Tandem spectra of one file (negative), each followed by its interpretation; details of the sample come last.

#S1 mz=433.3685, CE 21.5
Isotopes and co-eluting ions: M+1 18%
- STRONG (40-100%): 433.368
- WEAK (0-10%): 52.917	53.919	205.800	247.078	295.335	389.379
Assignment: Ion formula probably C28H49O3-. tR 20.5 min.

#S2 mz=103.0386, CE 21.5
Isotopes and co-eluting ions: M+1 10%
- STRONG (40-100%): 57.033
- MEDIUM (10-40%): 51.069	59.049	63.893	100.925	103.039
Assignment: Mass differences fit CO2 to 59.049, CH2O2 to 57.033. No formula scored well. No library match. tR 20.5 min.

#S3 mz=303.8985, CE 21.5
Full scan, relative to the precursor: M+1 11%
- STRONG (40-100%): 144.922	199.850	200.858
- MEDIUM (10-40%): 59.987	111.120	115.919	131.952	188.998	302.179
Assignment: Likely inorganic or metal-containing ion. Confidence 0.80. tR 20.5 min.

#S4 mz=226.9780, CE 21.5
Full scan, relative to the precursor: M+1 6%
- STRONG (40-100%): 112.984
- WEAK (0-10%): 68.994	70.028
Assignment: Likely inorganic or metal-containing ion. A better scan would help confirm this. Confidence 0.78. tR 20.5 min.

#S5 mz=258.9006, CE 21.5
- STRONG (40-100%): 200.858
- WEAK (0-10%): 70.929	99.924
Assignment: Likely inorganic or metal-containing ion. A better scan would help confirm this. Confidence 0.78. tR 20.5 min.

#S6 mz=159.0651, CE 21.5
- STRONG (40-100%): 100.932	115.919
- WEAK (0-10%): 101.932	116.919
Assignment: Likely inorganic or metal-containing ion. Confidence 0.80. The spectrum may be mixed. tR 20.5 min.

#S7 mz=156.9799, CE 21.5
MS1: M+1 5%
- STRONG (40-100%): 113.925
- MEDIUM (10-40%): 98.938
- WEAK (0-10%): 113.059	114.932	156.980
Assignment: Likely inorganic or metal-containing ion. Confidence 0.80. tR 20.5 min.

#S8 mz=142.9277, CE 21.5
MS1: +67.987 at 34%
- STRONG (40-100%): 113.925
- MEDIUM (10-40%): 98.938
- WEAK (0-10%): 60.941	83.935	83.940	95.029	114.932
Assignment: Likely inorganic or metal-containing ion. Confidence 0.80. tR 20.5 min.

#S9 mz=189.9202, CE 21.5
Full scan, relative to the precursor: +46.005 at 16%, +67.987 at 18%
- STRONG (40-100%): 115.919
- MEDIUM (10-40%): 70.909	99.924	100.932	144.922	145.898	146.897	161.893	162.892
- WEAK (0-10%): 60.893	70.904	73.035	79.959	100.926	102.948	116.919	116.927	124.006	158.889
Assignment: Likely inorganic or metal-containing ion. Confidence 0.80. tR 20.5 min.

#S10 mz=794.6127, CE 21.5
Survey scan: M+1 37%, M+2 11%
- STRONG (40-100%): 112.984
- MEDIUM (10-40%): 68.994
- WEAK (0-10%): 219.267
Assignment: Ion formula probably C44H85NNaO9-. This ion alone may not settle the call. Much of the strong signal is not assigned to this ion. tR 20.5 min.

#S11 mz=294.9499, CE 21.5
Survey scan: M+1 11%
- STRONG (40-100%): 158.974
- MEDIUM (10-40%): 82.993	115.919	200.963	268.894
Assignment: Likely inorganic or metal-containing ion. Confidence 0.80. tR 20.5 min.

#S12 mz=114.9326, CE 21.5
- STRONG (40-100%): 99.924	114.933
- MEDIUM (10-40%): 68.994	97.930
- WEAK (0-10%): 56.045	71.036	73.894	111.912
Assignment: Likely inorganic or metal-containing ion. A better scan would help confirm this. Confidence 0.78. tR 20.5 min.

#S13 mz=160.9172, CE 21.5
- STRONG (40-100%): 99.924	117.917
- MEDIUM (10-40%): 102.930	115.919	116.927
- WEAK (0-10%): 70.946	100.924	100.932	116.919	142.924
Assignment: Likely inorganic or metal-containing ion. Confidence 0.80. The spectrum may be mixed. tR 20.5 min.

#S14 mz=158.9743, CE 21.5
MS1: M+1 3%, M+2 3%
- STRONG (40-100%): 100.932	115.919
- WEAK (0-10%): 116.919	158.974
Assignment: Likely inorganic or metal-containing ion. Confidence 0.80. tR 20.5 min.

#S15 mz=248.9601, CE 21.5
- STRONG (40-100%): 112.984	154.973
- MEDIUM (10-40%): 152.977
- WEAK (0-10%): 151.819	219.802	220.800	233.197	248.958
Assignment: Likely inorganic or metal-containing ion. Confidence 0.80. tR 20.5 min.

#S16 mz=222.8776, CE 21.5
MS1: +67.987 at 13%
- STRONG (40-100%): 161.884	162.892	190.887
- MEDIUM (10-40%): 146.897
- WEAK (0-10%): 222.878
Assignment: Likely inorganic or metal-containing ion. Confidence 0.80. tR 20.5 min.

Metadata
Organism or sample type: Solanum lycopersicum
Instrument: Thermo Q Exactive Plus Orbitrap
Method: C30 reversed phase, negative mode
Treatment: control (no waterlogging)
Material: roots
Strain: Moneymaker
Extract: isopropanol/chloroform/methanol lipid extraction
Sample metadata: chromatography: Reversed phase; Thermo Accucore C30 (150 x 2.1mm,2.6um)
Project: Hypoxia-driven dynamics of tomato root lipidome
